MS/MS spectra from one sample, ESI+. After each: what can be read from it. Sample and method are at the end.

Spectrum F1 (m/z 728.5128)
[85.102,5.6] [C6H13+];
[87.045,7.7] [C4H7O2+];
[89.060,33.0] [C4H9O2+];
[103.039,16.0] [C4H7O3+];
[133.086,23.1];
[177.112,7.8] [C8H17O4+];
[283.263,100.0] [C18H35O2+];
[284.266,22.2]
Best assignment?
[M+NH4]+ of C36H70O13; a weak lead is CCCCCCCCCCCCCCCC(=O)OCCOCCOCCOCCOCCOCCOCCOCCOCCOCC(=O)O or something close to it. Retention time: 344 s.
Possible structures for C36H70O13 [M+NH4]+ (probability): CCCCCCCCCCCCCCCC(=O)OCCOCCOCCOCCOCCOCCOCCOCCOCCOCC(=O)O 0.67 | other 0.33

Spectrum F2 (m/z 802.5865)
[89.060,18.8] [C4H9O2+];
[133.086,11.7];
[283.263,100.0] [C18H35O2+];
[284.266,20.5]
Annotation?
Likely CCCCCCCCCCCCCCCC(=O)OCCOCCOCCOCCOCCOCCOCCOCCOCCOCCOCCOCCO or a close isomer (C40H80O14, [M+NH4]+). Retention time: 344 s.
Possible structures for C40H80O14 [M+NH4]+ (probability): CCCCCCCCCCCCCCCC(=O)OCCOCCOCCOCCOCCOCCOCCOCCOCCOCCOCCOCCO 0.72 | other 0.28

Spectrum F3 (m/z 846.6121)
[89.060,20.4] [C4H9O2+];
[133.086,12.2];
[283.263,100.0] [C18H35O2+];
[284.266,20.9]
What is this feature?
Likely CCCCCCCCCCCCCCCC(=O)OCCOCCOCCOCCOCCOCCOCCOCCOCCOCCOCCOCCOCCO or a close isomer (C42H84O15, [M+NH4]+). Retention time: 344 s.
Possible structures for C42H84O15 [M+NH4]+ (probability): CCCCCCCCCCCCCCCC(=O)OCCOCCOCCOCCOCCOCCOCCOCCOCCOCCOCCOCCOCCO 0.74 | other 0.26

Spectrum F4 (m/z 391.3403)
[85.102,16.8] [C6H13+];
[89.060,100.0];
[90.064,4.7];
[107.071,8.0] [C4H11O3+];
[133.086,40.4];
[149.023,7.8];
[151.098,6.5];
[177.112,7.1];
[195.122,26.8] [C8H19O5+];
[391.341,4.8] [C22H47O5+ precursor]
What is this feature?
Likely 2-[2-[2-(2-tetradecoxyethoxy)ethoxy]ethoxy]ethanol, CCCCCCCCCCCCCCOCCOCCOCCOCCO or a close isomer (C22H46O5, [M+H]+). Class: Organooxygen compounds. Retention time: 344 s.
Possible structures for C22H46O5 [M+H]+ (probability): 2-[2-[2-(2-tetradecoxyethoxy)ethoxy]ethoxy]ethanol, CCCCCCCCCCCCCCOCCOCCOCCOCCO 0.71 | other 0.29

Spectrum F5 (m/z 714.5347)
[89.060,14.6] [C4H9O2+];
[133.086,9.9];
[283.263,100.0] [C18H35O2+];
[284.266,21.5]
Best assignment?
Likely CCCCCCCCCCCCCCCC(=O)OCCOCCOCCOCCOCCOCCOCCOCCOCCOCCO or a close isomer (C36H72O12, [M+NH4]+). Retention time: 345 s.
Possible structures for C36H72O12 [M+NH4]+ (probability): CCCCCCCCCCCCCCCC(=O)OCCOCCOCCOCCOCCOCCOCCOCCOCCOCCO 0.74 | other 0.26

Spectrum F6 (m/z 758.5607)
[89.060,16.1] [C4H9O2+];
[133.086,10.7];
[283.263,100.0] [C18H35O2+];
[284.266,21.1]
Annotation?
Likely CCCCCCCCCCCCCCCC(=O)OCCOCCOCCOCCOCCOCCOCCOCCOCCOCCOCCO or a close isomer (C38H76O13, [M+NH4]+). Retention time: 345 s.
Possible structures for C38H76O13 [M+NH4]+ (probability): CCCCCCCCCCCCCCCC(=O)OCCOCCOCCOCCOCCOCCOCCOCCOCCOCCOCCO 0.72 | other 0.28

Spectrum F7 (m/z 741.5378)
[89.060,26.1] [C4H9O2+];
[133.086,17.3];
[177.112,4.7] [C8H17O4+];
[283.263,22.1] [C18H35O2+];
[284.266,5.2];
[309.278,100.0] [C20H37O2+];
[310.281,42.5];
[311.284,5.6]
Annotation?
[M+H]+ of C38H76O13; a weak lead is CCCCCCCCCCCCCCCC(=O)OCCOCCOCCOCCOCCOCCOCCOCCOCCOCCOCCO or something close to it. A better scan would help confirm this. Retention time: 345 s.
Possible structures for C38H76O13 [M+H]+ (probability): CCCCCCCCCCCCCCCC(=O)OCCOCCOCCOCCOCCOCCOCCOCCOCCOCCOCCO 0.63 | other 0.37

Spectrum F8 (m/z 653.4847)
[89.060,19.3] [C4H9O2+];
[133.086,12.2];
[283.263,49.8] [C18H35O2+];
[284.266,13.1];
[309.278,100.0] [C20H37O2+];
[310.282,44.6];
[311.285,6.7]
What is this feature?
[M+H]+ of C34H68O11; a weak lead is CCCCCCCCCCCCCCCC(=O)OCCOCCOCCOCCOCCOCCOCCOCCOCCO or something close to it. Retention time: 346 s.
Possible structures for C34H68O11 [M+H]+ (probability): CCCCCCCCCCCCCCCC(=O)OCCOCCOCCOCCOCCOCCOCCOCCOCCO 0.66 | other 0.34

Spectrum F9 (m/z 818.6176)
[83.086,4.1] [C6H11+];
[85.102,17.0] [C6H13+];
[87.045,12.9] [C4H7O2+];
[89.060,100.0] [C4H9O2+];
[90.063,4.0];
[97.102,5.5] [C7H13+];
[117.091,10.2] [C6H13O2+];
[131.070,4.0] [C6H11O3+];
[133.086,53.9];
[177.112,16.9] [C8H17O4+]
What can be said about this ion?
[M+NH4]+ of C41H84O14; a weak lead is CCCCCCCCCCCCCCCOCCOCCOCCOCCOCCOCCOCCOCCOCCOCCOCCOCCOCCO or something close to it. Retention time: 347 s.
Possible structures for C41H84O14 [M+NH4]+ (probability): CCCCCCCCCCCCCCCOCCOCCOCCOCCOCCOCCOCCOCCOCCOCCOCCOCCOCCO 0.50 | other 0.50

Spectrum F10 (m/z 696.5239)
[89.060,15.7] [C4H9O2+];
[133.086,9.2];
[309.278,100.0] [C20H37O2+];
[310.282,24.6]
Annotation?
[M+NH4]+ of C36H70O11; a weak lead is CCCCCCCCC=CCCCCCCCC(=O)OCCOCCOCCOCCOCCOCCOCCOCCOCCO or something close to it. Retention time: 347 s.
Possible structures for C36H70O11 [M+NH4]+ (probability): CCCCCCCCC=CCCCCCCCC(=O)OCCOCCOCCOCCOCCOCCOCCOCCOCCO 0.65 | other 0.35

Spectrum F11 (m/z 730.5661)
[83.086,4.2] [C6H11+];
[85.102,16.2] [C6H13+];
[87.045,9.3] [C4H7O2+];
[89.060,100.0] [C4H9O2+];
[90.063,4.1];
[97.102,6.1] [C7H13+];
[117.091,8.9] [C6H13O2+];
[133.086,60.4];
[177.112,21.1] [C8H17O4+];
[221.138,4.6] [C10H21O5+];
[299.294,5.4] [C19H39O2+];
[730.566,4.4] [C37H80NO12+ precursor]
Best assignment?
[M+NH4]+ of C37H76O12; a weak lead is CCCCCCCCCCCCCCCOCCOCCOCCOCCOCCOCCOCCOCCOCCOCCOCCO or something close to it. Retention time: 347 s.
Possible structures for C37H76O12 [M+NH4]+ (probability): CCCCCCCCCCCCCCCOCCOCCOCCOCCOCCOCCOCCOCCOCCOCCOCCO 0.41 | other 0.59

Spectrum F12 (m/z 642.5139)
[83.086,4.1] [C6H11+];
[85.102,17.0] [C6H13+];
[87.044,6.6] [C4H7O2+];
[89.060,100.0] [C4H9O2+];
[90.063,4.6];
[97.102,5.6] [C7H13+];
[117.091,7.1] [C6H13O2+];
[133.086,62.7];
[134.089,4.2];
[177.112,21.1] [C8H17O4+];
[221.138,4.3] [C10H21O5+];
[299.294,5.8] [C19H39O2+];
[415.253,4.2] [C18H39O10+];
[625.488,5.9] [C33H69O10+ (NH3 lost)]
Which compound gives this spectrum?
[M+NH4]+ of C33H68O10; a weak lead is CCCCCCCCCCCCCCCOCCOCCOCCOCCOCCOCCOCCOCCOCCO or something close to it. Retention time: 348 s.
Possible structures for C33H68O10 [M+NH4]+ (probability): CCCCCCCCCCCCCCCOCCOCCOCCOCCOCCOCCOCCOCCOCCO 0.52 | other 0.48

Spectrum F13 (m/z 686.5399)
[85.102,16.9] [C6H13+];
[87.045,8.1] [C4H7O2+];
[89.060,100.0] [C4H9O2+];
[90.063,4.3];
[97.102,5.9] [C7H13+];
[117.091,7.8] [C6H13O2+];
[133.086,59.9];
[177.112,20.0] [C8H17O4+];
[221.138,4.1] [C10H21O5+];
[299.294,5.4] [C19H39O2+];
[669.515,4.4] [C35H73O11+ (NH3 lost)]
What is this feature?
[M+NH4]+ of C35H72O11; a weak lead is CCCCCCCCCCCCCCCOCCOCCOCCOCCOCCOCCOCCOCCOCCOCCO or something close to it. Retention time: 348 s.
Possible structures for C35H72O11 [M+NH4]+ (probability): CCCCCCCCCCCCCCCOCCOCCOCCOCCOCCOCCOCCOCCOCCOCCO 0.63 | other 0.37

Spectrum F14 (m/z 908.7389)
[255.231,25.2] [C16H31O2+];
[256.235,4.2];
[283.263,100.0] [C18H35O2+];
[284.266,18.8];
[311.294,23.6] [C20H39O2+];
[312.297,5.6]
What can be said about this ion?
Likely formula C50H98O12 ([M+NH4]+, ion C50H102NO12+). Retention time: 350 s.
Possible structures for C50H98O12 [M+NH4]+ (probability): CCCCCCCCCCCCCCCC(=O)OCCOCCOCCOCCOCCOCCOCCOCCOCCOC(=O)CCCCCCCCCCCCCCC 0.30 | other 0.70

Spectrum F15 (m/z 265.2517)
[81.070,25.4] [C6H9+];
[83.086,27.7] [C6H11+];
[93.070,9.7] [C7H9+];
[95.086,32.4] [C7H11+];
[97.102,25.0] [C7H13+];
[98.985,37.3];
[109.101,24.1] [C8H13+];
[111.117,11.2] [C8H15+];
[121.101,23.8] [C9H13+];
[123.118,9.3];
[135.117,22.3] [C10H15+];
[149.132,14.7] [C11H17+];
[247.242,37.6] [C18H31+ (H2O lost)];
[265.252,100.0] [C18H33O+ precursor]
Identity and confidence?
The ion is C18H33O+. Retention time: 350 s.

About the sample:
Source: Homo sapiens
Instrument: Q Exactive
Preparation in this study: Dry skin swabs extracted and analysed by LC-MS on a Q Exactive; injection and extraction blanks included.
Clinical group: post rupture
Time: 10 days since placement
Material: skin swab, left hip (dry swab)
Project: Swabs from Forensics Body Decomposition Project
